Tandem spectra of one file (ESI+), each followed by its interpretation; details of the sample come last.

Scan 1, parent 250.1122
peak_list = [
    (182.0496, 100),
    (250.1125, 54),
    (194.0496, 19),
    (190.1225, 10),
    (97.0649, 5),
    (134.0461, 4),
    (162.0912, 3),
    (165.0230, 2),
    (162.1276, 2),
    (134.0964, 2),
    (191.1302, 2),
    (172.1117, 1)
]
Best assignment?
Likely N-(3-methylbut-2-enyl)-2-methylsulfanyl-7H-purin-6-amine, CSc1nc(NCC=C(C)C)c2[nH]cnc2n1 (C11H15N5S, [M+H]+). Likely class: Imidazopyrimidines. (p = 0.76). RT 7.0 min.
Chance of each structure for C11H15N5S [M+H]+: N-(3-methylbut-2-enyl)-2-methylsulfanyl-7H-purin-6-amine, CSc1nc(NCC=C(C)C)c2[nH]cnc2n1, p=0.76 | something else, p=0.24
Assigned peaks: m/z 250.1125 C11H16N5S+ (precursor) | m/z 194.0496 C7H8N5S+ from *CNc1nc(SC)nc2nc[nH]c12 | m/z 182.0496 C6H8N5S+ from *Nc1nc(SC)nc2nc[nH]c12

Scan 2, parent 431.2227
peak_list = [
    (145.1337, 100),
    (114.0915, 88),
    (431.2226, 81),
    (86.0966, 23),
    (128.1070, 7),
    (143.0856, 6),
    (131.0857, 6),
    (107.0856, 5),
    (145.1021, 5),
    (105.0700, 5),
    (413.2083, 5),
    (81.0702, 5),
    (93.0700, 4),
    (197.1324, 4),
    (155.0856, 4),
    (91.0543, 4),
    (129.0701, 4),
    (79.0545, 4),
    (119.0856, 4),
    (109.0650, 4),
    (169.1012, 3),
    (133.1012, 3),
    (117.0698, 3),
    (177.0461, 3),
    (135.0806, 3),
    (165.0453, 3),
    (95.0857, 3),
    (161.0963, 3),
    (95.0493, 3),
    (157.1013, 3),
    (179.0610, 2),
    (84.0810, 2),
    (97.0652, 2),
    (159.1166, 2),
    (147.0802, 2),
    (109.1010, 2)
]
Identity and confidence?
Low-mass fragments fit 145.1337 C7H17N2O+, 143.0856 C11H11+, 131.0857 C10H11+, 128.1070 C7H14NO+, 114.0915 C6H12NO+, 107.0856 C8H11+, 86.0966 C5H12N+. Commonly read as 86.0966 (leucine or isoleucine immonium), though other structures fit. RT 7.0 min.

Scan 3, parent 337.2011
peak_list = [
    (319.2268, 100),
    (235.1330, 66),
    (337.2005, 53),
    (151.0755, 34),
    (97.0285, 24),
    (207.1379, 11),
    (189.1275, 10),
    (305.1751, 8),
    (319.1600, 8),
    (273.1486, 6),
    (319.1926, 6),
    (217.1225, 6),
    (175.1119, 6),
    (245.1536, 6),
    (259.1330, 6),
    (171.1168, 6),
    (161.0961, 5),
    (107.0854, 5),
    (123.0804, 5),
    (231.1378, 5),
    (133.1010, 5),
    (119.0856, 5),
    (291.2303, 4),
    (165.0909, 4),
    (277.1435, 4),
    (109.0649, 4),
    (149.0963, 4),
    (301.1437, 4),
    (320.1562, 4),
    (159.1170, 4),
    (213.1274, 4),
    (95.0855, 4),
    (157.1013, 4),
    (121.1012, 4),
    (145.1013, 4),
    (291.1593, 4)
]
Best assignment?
The ion is C19H29O5+. (p = 1.00). RT 7.0 min.
Assigned peaks: m/z 337.2005 C19H29O5+ (precursor) | m/z 305.1751 C18H25O4+ (CH4O lost) | m/z 277.1435 C16H21O4+ (C3H8O lost) | m/z 273.1486 C17H21O3+ (C2H8O2 lost) | m/z 259.1330 C16H19O3+ (C3H10O2 lost) | m/z 245.1536 C16H21O2+ (C3H8O3 lost) | m/z 235.1330 C14H19O3+ | m/z 231.1378 C15H19O2+ | m/z 217.1225 C14H17O2+ | m/z 207.1379 C13H19O2+ | m/z 189.1275 C13H17O+ | m/z 175.1119 C12H15O+ | m/z 171.1168 C13H15+ | m/z 165.0909 C10H13O2+ | m/z 161.0961 C11H13O+ | m/z 151.0755 C9H11O2+ | m/z 149.0963 C10H13O+ | m/z 123.0804 C8H11O+ | m/z 119.0856 C9H11+ | m/z 109.0649 C7H9O+ | m/z 107.0854 C8H11+ | m/z 97.0285 C5H5O2+

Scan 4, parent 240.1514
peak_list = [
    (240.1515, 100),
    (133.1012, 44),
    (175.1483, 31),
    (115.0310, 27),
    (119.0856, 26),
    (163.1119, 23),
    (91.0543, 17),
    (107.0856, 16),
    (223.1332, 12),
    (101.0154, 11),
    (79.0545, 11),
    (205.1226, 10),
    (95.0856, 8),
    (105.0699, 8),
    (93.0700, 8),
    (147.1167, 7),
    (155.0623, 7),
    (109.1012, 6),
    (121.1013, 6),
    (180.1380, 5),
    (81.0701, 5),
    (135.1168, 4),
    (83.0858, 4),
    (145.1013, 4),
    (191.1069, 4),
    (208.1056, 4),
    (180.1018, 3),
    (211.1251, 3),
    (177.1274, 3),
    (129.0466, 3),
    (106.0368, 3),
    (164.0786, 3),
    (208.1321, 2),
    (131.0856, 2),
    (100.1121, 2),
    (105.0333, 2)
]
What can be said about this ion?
Candidate ion formulas, none certain: C14H23ClN+ (88% of fragment height). If right, neutral C14H22ClN, [M+H]+. If C14H23ClN+: peaks explained: 211.1251 C13H20Cl+, 175.1483 C13H19+, 155.0623 C9H12Cl+, 147.1167 C11H15+, 135.1168 C10H15+, 131.0856 C10H11+, 129.0466 C7H10Cl+, 119.0856 C9H11+, 115.0310 C6H8Cl+, 109.1012 C8H13+, 107.0856 C8H11+, 105.0699 C8H9+, 101.0154 C5H6Cl+, 100.1121 C6H14N+, 95.0856 C7H11+, 93.0700 C7H9+, 91.0543 C7H7+, 83.0858 C6H11+, 81.0701 C6H9+, 79.0545 C6H7+. RT 7.0 min.

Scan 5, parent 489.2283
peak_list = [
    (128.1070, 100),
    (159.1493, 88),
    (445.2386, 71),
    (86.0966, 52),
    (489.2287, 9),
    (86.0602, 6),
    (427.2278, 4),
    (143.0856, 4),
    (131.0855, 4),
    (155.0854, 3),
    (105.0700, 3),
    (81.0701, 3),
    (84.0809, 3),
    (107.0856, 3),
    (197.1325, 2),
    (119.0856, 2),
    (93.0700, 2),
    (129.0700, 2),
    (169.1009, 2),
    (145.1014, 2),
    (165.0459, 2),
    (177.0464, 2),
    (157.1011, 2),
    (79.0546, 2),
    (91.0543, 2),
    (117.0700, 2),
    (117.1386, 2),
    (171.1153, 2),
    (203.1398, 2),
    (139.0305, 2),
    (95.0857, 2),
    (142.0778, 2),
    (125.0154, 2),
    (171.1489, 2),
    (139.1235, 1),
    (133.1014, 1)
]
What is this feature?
Mass differences fit CO2 to 445.2386. Low-mass fragments fit 159.1493 C8H19N2O+, 128.1070 C7H14NO+, 86.0966 C5H12N+, 86.0602 C4H8NO+. Commonly read as 86.0966 (leucine or isoleucine immonium), though other structures fit. RT 7.1 min.

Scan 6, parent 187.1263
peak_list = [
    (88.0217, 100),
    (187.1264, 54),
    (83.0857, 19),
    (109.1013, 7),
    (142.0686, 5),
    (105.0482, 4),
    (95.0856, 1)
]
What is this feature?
Likely 3-cyclohexyl-1,1-dimethylthiourea, CN(C)C(=S)NC1CCCCC1 (C9H18N2S, [M+H]+). (p = 0.75). RT 7.2 min.
Chance of each structure for C9H18N2S [M+H]+: 3-cyclohexyl-1,1-dimethylthiourea, CN(C)C(=S)NC1CCCCC1, p=0.75 | something else, p=0.25
Assigned peaks: m/z 187.1264 C9H19N2S+ (precursor) | m/z 142.0686 C7H12NS+ (C2H7N lost) | m/z 109.1013 C8H13+ (CH6N2S lost) | m/z 88.0217 C3H6NS+ (C6H13N lost) | m/z 83.0857 C6H11+ from *C1CCCCC1

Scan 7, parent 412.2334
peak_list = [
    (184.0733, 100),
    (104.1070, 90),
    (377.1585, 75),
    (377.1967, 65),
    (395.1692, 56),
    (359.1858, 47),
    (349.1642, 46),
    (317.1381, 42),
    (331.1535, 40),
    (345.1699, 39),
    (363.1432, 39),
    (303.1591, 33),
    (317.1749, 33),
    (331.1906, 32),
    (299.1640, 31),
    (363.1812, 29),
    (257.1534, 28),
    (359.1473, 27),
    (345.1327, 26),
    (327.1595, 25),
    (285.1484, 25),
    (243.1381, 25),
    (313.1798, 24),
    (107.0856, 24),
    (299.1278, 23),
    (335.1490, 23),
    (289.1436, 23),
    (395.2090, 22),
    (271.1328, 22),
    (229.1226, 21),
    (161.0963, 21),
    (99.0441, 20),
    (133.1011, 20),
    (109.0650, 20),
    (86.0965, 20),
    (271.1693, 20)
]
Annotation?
Mass differences fit H2O + NH3 to 377.1967. Low-mass fragments fit 109.0650 C7H9O+, 107.0856 C8H11+, 104.1070 C5H14NO+, 99.0441 C5H7O2+, 86.0965 C5H12N+. Commonly read as 104.1070 (choline), though other structures fit. RT 7.3 min.

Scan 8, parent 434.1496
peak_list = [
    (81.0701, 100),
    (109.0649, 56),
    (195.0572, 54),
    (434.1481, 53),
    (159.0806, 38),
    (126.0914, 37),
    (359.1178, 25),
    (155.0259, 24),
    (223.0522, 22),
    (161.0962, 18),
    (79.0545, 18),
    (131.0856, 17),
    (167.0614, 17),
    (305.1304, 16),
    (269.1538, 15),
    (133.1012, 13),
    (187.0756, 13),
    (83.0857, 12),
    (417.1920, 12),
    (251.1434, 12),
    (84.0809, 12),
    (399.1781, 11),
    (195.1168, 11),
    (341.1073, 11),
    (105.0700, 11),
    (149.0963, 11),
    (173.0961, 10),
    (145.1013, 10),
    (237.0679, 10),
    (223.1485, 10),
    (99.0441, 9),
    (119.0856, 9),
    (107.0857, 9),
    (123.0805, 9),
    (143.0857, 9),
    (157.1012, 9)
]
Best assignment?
Mass differences fit C2H5NO2 to 359.1178. Low-mass fragments fit 157.1012 C12H13+, 149.0963 C10H13O+, 145.1013 C11H13+, 143.0857 C11H11+, 131.0856 C10H11+, 126.0914 C7H12NO+, 123.0805 C8H11O+, 119.0856 C9H11+, 109.0649 C7H9O+, 107.0857 C8H11+, 105.0700 C8H9+, 99.0441 C5H7O2+, 84.0809 C5H10N+, 83.0857 C6H11+, 81.0701 C6H9+, 79.0545 C6H7+. RT 7.3 min.

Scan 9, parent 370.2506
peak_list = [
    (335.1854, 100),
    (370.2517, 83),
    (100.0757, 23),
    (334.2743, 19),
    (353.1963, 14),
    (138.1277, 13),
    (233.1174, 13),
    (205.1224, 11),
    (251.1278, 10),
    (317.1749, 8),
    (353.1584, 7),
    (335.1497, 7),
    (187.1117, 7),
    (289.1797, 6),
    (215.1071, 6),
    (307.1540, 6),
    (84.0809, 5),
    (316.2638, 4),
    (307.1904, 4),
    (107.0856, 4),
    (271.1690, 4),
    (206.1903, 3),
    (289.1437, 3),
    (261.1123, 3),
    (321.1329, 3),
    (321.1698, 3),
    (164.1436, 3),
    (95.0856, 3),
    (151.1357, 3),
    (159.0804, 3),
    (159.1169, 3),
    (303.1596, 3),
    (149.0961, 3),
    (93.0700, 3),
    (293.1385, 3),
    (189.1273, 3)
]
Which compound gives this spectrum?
Mass differences fit HCl to 334.2743. Low-mass fragments fit 138.1277 C9H16N+, 100.0757 C5H10NO+, 84.0809 C5H10N+. RT 7.3 min.

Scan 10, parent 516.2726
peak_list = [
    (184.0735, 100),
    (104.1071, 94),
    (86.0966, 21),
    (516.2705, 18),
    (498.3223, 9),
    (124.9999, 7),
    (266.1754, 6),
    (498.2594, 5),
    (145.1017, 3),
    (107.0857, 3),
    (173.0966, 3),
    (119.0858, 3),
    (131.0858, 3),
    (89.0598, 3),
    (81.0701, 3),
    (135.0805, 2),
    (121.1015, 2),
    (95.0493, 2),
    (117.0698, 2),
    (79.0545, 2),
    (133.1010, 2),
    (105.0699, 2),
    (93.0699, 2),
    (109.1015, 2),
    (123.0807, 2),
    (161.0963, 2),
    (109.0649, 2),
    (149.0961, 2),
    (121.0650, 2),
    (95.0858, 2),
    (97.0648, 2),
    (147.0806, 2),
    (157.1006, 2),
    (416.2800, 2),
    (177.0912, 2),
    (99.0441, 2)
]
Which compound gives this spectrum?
Tentatively the lipid LPC 17:5;O (C25H42NO8P, [M+H]+). (p = 0.74). RT 7.3 min.
Assigned peaks: m/z 516.2705 C25H43NO8P+ (precursor) | m/z 266.1754 C15H24NO3+ | m/z 184.0735 C5H15NO4P+ | m/z 124.9999 C2H6O4P+ | m/z 104.1071 C5H14NO+ | m/z 86.0966 C5H12N+

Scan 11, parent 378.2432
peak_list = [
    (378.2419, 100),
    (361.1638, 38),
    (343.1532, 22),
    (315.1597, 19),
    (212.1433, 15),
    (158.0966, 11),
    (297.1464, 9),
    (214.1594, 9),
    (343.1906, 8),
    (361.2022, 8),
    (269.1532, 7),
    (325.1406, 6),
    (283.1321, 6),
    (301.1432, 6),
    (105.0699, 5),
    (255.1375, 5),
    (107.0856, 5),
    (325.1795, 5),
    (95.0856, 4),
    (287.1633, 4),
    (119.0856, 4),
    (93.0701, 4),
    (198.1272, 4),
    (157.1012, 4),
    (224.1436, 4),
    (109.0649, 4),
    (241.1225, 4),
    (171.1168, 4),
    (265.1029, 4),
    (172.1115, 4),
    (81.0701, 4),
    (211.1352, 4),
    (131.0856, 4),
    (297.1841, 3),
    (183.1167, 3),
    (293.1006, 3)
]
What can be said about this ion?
Best ion formula, uncertain: C25H32NO2+. This scan alone may not settle the call. RT 7.4 min.

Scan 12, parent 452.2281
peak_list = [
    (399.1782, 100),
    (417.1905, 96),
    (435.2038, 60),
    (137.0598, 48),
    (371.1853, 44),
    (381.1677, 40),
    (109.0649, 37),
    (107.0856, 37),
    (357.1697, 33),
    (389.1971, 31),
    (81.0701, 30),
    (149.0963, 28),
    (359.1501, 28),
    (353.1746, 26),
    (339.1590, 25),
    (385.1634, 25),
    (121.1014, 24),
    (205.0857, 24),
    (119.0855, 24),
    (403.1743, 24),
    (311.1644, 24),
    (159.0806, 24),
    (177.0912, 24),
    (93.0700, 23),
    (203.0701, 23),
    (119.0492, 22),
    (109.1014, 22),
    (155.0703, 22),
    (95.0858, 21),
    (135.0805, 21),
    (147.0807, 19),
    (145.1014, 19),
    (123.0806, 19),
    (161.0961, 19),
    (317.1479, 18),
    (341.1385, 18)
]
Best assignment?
Likely formula C23H30O8 ([M+NH4]+, ion C23H34NO8+). (p = 0.98). RT 7.4 min.
Assigned peaks: m/z 417.1905 C23H29O7+ (H2O + NH3 lost) | m/z 403.1743 C22H27O7+ (CH7NO lost) | m/z 389.1971 C22H29O6+ (CH5NO2 lost) | m/z 371.1853 C22H27O5+ (CH7NO3 lost) | m/z 359.1501 C20H23O6+ (C3H11NO2 lost) | m/z 357.1697 C21H25O5+ (C2H9NO3 lost) | m/z 353.1746 C22H25O4+ (CH9NO4 lost) | m/z 341.1385 C20H21O5+ | m/z 339.1590 C21H23O4+ | m/z 317.1479 C14H23NO7+• | m/z 311.1644 C20H23O3+ | m/z 205.0857 C12H13O3+ | m/z 203.0701 C12H11O3+ | m/z 177.0912 C11H13O2+ | m/z 161.0961 C11H13O+ | m/z 159.0806 C11H11O+ | m/z 155.0703 C8H11O3+ | m/z 149.0963 C10H13O+ | m/z 147.0807 C10H11O+ | m/z 145.1014 C11H13+ | m/z 137.0598 C8H9O2+ | m/z 135.0805 C9H11O+ | m/z 123.0806 C8H11O+ | m/z 119.0855 C9H11+ | m/z 119.0492 C8H7O+ | m/z 109.1014 C8H13+ | m/z 109.0649 C7H9O+ | m/z 107.0856 C8H11+ | m/z 95.0858 C7H11+ | m/z 93.0700 C7H9+ | m/z 81.0701 C6H9+

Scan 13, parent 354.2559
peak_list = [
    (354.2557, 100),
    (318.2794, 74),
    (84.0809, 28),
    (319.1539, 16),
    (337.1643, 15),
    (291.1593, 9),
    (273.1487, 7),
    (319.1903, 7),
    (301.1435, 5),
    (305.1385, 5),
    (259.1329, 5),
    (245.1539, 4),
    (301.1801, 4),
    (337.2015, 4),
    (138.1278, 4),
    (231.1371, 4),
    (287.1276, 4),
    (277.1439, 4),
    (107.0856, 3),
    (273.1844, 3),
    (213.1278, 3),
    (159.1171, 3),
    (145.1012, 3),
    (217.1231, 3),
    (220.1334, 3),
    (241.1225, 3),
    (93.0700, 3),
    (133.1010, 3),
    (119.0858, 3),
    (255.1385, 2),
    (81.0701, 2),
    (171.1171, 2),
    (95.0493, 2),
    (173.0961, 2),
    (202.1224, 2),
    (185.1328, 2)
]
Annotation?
Mass differences fit HCl to 318.2794. Low-mass fragments fit 138.1278 C9H16N+, 84.0809 C5H10N+. Commonly read as 84.0809 (lysine or pipecolate immonium), though other structures fit. RT 7.4 min.

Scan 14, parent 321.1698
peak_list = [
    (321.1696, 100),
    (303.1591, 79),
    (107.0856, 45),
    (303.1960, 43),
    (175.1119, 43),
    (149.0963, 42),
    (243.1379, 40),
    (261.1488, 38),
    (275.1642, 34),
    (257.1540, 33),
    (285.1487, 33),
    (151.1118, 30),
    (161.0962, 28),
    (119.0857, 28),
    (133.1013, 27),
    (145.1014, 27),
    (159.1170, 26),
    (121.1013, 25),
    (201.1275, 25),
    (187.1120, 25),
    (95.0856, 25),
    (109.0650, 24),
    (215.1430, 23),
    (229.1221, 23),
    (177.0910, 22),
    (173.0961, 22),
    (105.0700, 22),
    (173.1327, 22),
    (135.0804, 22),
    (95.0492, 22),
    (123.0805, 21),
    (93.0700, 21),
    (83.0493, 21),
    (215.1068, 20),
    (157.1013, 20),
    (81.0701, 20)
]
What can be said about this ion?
Likely formula C18H24O5 ([M+H]+, ion C18H25O5+). (p = 0.71). RT 7.4 min.
Assigned peaks: m/z 321.1696 C18H25O5+ (precursor) | m/z 303.1591 C18H23O4+ (H2O lost) | m/z 285.1487 C18H21O3+ (2 H2O lost) | m/z 275.1642 C17H23O3+ (CH2O2 lost) | m/z 261.1488 C16H21O3+ (C2H4O2 lost) | m/z 257.1540 C17H21O2+ (CH2O2 + H2O lost) | m/z 243.1379 C16H19O2+ (C2H6O3 lost) | m/z 229.1221 C15H17O2+ (C3H8O3 lost) | m/z 215.1430 C15H19O+ | m/z 215.1068 C14H15O2+ | m/z 201.1275 C14H17O+ | m/z 187.1120 C13H15O+ | m/z 177.0910 C11H13O2+ | m/z 175.1119 C12H15O+ | m/z 173.1327 C13H17+ | m/z 173.0961 C12H13O+ | m/z 161.0962 C11H13O+ | m/z 159.1170 C12H15+ | m/z 157.1013 C12H13+ | m/z 151.1118 C10H15O+ | m/z 149.0963 C10H13O+ | m/z 145.1014 C11H13+ | m/z 135.0804 C9H11O+ | m/z 123.0805 C8H11O+ | m/z 119.0857 C9H11+ | m/z 109.0650 C7H9O+ | m/z 107.0856 C8H11+ | m/z 105.0700 C8H9+ | m/z 95.0856 C7H11+ | m/z 95.0492 C6H7O+ | m/z 93.0700 C7H9+ | m/z 83.0493 C5H7O+ | m/z 81.0701 C6H9+

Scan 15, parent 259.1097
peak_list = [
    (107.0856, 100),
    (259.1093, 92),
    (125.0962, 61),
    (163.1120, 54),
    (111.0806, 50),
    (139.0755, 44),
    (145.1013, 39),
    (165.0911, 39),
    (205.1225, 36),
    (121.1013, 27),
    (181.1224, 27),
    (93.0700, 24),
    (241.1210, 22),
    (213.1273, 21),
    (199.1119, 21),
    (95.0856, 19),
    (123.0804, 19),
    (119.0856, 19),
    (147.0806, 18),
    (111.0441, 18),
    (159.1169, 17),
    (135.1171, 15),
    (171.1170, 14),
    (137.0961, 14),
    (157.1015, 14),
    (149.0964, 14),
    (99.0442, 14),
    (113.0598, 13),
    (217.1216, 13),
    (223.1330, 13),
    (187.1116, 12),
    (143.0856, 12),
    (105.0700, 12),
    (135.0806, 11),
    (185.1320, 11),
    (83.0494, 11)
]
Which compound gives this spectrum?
Mass differences fit HCl to 223.1330. Low-mass fragments fit 171.1170 C13H15+, 165.0911 C10H13O2+, 163.1120 C11H15O+, 159.1169 C12H15+, 157.1015 C12H13+, 149.0964 C10H13O+, 145.1013 C11H13+, 143.0856 C11H11+, 139.0755 C8H11O2+, 137.0961 C9H13O+, 135.1171 C10H15+, 135.0806 C9H11O+, 125.0962 C8H13O+, 123.0804 C8H11O+, 119.0856 C9H11+, 113.0598 C6H9O2+, 111.0806 C7H11O+, 111.0441 C6H7O2+, 107.0856 C8H11+, 105.0700 C8H9+, 99.0442 C5H7O2+, 95.0856 C7H11+, 93.0700 C7H9+, 83.0494 C5H7O+. Candidate ion formulas, none certain: C12H20O4P+ (82% of fragment height); C14H20KO2+ (92% of fragment height). RT 7.5 min.

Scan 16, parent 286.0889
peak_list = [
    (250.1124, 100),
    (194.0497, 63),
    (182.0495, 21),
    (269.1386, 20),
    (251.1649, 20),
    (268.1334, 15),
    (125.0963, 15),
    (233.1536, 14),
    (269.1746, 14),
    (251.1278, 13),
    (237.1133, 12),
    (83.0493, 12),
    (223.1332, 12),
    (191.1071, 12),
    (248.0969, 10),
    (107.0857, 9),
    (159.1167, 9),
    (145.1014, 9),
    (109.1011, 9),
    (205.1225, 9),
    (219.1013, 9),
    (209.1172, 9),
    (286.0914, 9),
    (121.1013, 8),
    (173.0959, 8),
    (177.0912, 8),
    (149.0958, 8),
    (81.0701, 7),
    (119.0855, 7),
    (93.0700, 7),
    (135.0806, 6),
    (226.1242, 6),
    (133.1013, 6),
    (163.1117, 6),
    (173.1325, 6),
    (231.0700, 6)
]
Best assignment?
Mass differences fit HCl to 250.1124. Low-mass fragments fit 173.0959 C12H13O+, 159.1167 C12H15+, 145.1014 C11H13+, 135.0806 C9H11O+, 119.0855 C9H11+, 107.0857 C8H11+, 93.0700 C7H9+, 83.0493 C5H7O+, 81.0701 C6H9+. RT 7.5 min.

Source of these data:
Source given for the study: Ocean Environmental Samples
Instrument: Q Exactive
Study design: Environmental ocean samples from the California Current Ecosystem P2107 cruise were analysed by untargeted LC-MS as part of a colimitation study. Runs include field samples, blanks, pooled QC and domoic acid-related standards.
Sample metadata: method: Q Exactive
Project: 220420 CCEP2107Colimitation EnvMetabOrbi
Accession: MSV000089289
